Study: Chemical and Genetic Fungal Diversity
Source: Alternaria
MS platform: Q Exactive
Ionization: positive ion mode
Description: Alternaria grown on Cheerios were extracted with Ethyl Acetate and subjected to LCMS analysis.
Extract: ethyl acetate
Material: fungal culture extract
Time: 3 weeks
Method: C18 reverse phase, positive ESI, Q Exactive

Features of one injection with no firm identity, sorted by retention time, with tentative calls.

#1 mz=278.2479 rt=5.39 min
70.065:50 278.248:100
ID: C18H32NO+; most likely C18H31NO as [M+H]+. No structure assigned.
Fragment ions: 70.065 = C4H8N+ | 278.248 = C18H32NO+ (precursor)

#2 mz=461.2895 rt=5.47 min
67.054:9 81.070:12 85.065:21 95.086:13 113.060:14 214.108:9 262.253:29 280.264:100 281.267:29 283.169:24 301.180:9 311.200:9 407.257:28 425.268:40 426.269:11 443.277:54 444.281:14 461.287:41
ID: C27H41O6+; most likely C27H40O6 as [M+H]+. No structure assigned.

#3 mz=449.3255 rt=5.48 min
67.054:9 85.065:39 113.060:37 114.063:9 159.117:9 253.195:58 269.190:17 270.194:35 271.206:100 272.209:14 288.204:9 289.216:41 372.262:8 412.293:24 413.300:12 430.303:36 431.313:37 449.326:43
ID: Composition C27H45O5+; not identified further. A better scan would help confirm this.
